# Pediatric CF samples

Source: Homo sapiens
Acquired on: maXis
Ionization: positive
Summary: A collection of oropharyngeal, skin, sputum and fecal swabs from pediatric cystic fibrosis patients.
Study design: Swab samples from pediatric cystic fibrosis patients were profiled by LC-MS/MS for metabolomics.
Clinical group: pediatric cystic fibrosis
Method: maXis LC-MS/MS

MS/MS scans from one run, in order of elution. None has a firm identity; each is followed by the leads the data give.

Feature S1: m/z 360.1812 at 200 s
341.133 8
332.221 5
331.207 5
313.201 6
294.921 6
279.212 7
279.116 5
269.212 6
263.082 6
251.076 5
244.949 5
243.054 5
226.077 6
222.140 6
217.094 5
201.028 7
197.008 6
194.977 6
181.050 6 C9H9O4+
179.013 5
165.082 7
165.048 7
164.079 6
163.074 54 C10H11O2+
149.051 6
141.039 5
140.059 4
137.104 10
135.040 6
129.075 6
119.086 6 C9H11+
112.079 6
106.035 11
105.033 100 C7H5O+
104.995 6
77.038 9 C6H5+
Result: Composition C20H26NO5+; not identified further. This scan alone may not settle the call.

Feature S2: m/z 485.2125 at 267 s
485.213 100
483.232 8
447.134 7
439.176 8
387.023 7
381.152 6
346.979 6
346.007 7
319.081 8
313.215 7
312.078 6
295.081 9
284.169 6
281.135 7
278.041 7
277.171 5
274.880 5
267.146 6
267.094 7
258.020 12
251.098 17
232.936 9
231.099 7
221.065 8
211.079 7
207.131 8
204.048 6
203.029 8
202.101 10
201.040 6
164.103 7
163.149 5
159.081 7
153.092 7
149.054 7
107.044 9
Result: Composition C25H34NaO8+; not identified further. Another ion of the same compound would help confirm this.

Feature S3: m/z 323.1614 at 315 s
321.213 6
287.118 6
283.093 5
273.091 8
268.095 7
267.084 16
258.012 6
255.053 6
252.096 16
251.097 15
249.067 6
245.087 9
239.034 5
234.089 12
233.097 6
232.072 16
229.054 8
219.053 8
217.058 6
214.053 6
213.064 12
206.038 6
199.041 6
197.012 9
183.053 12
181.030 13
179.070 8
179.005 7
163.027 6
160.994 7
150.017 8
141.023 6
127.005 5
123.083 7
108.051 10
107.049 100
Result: Ion formula probably C19H24NaO3+. Another ion of the same compound would help confirm this. Some main peaks are unassigned, so the spectrum may be mixed.

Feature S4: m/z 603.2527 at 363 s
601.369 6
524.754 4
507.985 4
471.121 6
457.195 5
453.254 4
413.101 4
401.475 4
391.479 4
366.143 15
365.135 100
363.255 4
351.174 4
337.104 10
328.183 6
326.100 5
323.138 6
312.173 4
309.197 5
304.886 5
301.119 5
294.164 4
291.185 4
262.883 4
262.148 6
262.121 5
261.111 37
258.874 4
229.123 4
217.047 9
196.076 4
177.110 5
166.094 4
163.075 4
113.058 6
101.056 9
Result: Formula: undetermined. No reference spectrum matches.

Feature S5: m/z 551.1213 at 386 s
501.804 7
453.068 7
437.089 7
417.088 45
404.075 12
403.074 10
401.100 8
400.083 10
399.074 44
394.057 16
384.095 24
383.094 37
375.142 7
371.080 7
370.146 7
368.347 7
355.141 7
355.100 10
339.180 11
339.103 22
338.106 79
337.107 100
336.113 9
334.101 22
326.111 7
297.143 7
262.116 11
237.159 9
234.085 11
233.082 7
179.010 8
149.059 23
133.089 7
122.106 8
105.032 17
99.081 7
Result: Small ions: 99.081 C6H11O+. Formula: undetermined. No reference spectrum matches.

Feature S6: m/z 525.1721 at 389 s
525.171 100 C26H30NaO10+ precursor
403.132 5
389.088 3 C19H17O9+
377.193 1
371.080 5
355.096 2 C23H15O4+
354.091 2 C14H19NaO9+•
347.181 2
342.080 2
338.103 3
337.661 2
337.098 3
334.095 2
333.092 6 C15H18NaO7+
319.102 2 C13H19O9+
306.097 1
305.097 5 C14H18NaO6+
285.059 2 C12H13O8+
265.127 3 C11H21O7+
261.112 1 C15H17O4+
252.083 2
234.123 2
215.022 2
186.093 1
177.110 2
157.089 3
153.088 1 C7H14NaO2+
150.062 2
149.057 14 C7H10NaO2+
148.049 1
143.115 2
133.083 2
105.035 4
94.079 1
89.060 3 C4H9O2+
83.049 1 C5H7O+
Result: C26H30NaO10+; most likely C26H30O10 as [M+Na]+. No structure assigned. Another ion of the same compound would help confirm this.

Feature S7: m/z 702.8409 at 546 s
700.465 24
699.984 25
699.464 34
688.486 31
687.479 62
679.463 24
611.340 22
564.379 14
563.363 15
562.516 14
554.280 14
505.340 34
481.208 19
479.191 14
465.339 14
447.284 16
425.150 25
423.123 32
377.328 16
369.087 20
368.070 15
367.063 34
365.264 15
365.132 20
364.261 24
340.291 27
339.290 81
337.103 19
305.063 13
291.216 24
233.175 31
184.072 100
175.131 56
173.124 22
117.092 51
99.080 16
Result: Formula: undetermined. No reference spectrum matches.

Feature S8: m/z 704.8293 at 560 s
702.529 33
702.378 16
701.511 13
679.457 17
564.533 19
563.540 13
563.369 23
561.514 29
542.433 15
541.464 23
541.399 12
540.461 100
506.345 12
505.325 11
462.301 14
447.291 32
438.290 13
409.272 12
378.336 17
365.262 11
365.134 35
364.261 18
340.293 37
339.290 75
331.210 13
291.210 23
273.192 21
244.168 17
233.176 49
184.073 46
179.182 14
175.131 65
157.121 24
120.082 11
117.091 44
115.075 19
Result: Small ions: 117.091 C6H13O2+, 115.075 C6H11O2+. Formula: undetermined. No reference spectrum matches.

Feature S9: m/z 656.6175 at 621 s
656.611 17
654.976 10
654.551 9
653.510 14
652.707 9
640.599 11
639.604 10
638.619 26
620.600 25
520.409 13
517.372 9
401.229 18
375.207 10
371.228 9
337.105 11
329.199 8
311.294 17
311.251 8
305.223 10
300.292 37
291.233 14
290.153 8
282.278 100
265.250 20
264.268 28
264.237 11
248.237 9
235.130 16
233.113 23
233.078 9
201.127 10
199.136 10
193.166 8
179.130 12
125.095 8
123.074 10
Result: Ion formula probably C40H82NO5+.

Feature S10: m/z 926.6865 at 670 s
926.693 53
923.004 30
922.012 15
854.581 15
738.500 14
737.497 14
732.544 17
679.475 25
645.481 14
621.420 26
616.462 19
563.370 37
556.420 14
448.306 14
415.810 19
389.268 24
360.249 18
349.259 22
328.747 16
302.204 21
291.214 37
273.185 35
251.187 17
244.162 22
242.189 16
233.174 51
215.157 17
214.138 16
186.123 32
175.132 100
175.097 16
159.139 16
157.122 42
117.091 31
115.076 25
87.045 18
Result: Small ions: 157.122 C9H17O2+, 117.091 C6H13O2+. Formula: undetermined. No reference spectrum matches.

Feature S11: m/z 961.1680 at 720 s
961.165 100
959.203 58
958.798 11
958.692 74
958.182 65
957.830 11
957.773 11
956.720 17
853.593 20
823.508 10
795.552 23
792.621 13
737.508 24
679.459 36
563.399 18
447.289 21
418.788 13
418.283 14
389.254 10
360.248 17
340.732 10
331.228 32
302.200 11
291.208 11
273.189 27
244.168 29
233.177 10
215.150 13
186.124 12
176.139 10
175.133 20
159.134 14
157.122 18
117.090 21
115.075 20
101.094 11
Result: Small ions: 157.122 C9H17O2+, 115.075 C6H11O2+. Formula: undetermined. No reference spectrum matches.

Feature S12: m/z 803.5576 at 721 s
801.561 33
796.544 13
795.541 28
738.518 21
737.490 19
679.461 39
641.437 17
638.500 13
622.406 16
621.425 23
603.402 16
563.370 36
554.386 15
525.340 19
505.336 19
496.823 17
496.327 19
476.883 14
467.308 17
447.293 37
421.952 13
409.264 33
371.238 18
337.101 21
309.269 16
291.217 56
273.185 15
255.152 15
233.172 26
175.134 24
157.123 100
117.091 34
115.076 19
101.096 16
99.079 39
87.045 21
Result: Small ions: 157.123 C9H17O2+, 117.091 C6H13O2+, 101.096 C6H13O+, 87.045 C4H7O2+. Formula: undetermined. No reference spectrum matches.

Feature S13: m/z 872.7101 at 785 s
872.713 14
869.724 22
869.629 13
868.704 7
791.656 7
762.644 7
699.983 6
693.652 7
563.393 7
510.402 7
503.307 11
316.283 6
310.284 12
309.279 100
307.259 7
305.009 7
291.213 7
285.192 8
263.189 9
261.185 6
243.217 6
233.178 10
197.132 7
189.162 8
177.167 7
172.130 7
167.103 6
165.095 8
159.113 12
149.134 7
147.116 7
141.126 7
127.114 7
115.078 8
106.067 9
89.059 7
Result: Small ions: 147.116 C11H15+, 89.059 C4H9O2+. Formula: undetermined. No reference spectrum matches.
